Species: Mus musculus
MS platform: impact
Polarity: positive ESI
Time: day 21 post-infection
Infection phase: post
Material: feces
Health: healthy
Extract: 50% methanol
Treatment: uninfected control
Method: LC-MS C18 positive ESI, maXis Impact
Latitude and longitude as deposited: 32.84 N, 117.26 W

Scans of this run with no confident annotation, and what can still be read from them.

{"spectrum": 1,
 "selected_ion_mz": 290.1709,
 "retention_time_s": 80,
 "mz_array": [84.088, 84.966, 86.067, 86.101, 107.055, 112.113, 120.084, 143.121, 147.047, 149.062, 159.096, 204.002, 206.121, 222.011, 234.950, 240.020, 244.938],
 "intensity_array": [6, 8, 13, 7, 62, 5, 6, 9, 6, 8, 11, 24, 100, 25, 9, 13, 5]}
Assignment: Best ion formula, uncertain: C12H24N3O5+. This scan alone may not settle the call. Some main peaks are unassigned, so the spectrum may be mixed.

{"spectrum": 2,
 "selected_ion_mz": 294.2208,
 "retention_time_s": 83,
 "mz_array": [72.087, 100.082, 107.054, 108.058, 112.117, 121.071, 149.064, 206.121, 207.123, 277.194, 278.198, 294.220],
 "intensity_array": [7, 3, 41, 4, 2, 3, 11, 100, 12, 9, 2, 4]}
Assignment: Best ion formula, uncertain: C16H28N3O2+. Some main peaks are unassigned, so the spectrum may be mixed.

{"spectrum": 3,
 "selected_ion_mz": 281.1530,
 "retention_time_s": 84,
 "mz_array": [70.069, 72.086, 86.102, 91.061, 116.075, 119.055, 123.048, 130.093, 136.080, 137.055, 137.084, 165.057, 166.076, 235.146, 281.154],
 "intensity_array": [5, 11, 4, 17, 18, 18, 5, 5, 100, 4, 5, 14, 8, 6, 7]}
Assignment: C14H21N2O4+; most likely C14H20N2O4 as [M+H]+. No structure assigned. Some main peaks are unassigned, so the spectrum may be mixed.

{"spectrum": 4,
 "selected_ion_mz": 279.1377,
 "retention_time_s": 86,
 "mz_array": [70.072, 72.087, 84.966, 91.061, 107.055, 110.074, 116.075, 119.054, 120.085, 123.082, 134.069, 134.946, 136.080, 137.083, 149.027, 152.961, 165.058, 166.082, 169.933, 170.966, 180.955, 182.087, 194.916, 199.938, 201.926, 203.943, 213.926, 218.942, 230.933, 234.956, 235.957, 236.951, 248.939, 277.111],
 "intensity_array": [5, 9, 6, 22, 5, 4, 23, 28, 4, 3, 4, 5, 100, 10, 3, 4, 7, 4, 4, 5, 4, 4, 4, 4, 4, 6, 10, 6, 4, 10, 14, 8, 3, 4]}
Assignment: Best ion formula, uncertain: C14H19N2O4+. This scan alone may not settle the call. Some main peaks are unassigned, so the spectrum may be mixed.

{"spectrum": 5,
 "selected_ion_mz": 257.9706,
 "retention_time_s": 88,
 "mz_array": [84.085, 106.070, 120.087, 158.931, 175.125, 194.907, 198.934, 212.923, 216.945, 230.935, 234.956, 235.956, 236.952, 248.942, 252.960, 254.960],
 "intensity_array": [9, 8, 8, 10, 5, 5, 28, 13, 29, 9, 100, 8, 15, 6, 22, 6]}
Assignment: Likely inorganic or metal-containing ion.

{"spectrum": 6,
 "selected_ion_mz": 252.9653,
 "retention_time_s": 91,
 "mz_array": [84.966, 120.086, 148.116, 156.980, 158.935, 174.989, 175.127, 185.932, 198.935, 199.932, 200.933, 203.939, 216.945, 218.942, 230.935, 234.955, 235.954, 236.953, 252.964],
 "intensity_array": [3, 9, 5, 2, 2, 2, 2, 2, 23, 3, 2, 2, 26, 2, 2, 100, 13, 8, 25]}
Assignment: Likely inorganic or metal-containing ion.

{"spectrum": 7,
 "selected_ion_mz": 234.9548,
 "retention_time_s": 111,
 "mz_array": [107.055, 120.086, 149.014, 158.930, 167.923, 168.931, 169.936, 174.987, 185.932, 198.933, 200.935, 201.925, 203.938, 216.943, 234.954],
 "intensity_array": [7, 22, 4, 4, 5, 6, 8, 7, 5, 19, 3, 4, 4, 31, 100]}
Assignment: Likely inorganic or metal-containing ion.

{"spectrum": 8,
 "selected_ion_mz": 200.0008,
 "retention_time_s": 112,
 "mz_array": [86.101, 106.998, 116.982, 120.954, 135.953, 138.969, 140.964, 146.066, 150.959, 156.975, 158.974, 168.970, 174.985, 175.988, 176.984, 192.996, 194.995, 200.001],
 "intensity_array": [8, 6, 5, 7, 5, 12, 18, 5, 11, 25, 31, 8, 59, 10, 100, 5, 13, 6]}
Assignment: Likely inorganic or metal-containing ion.
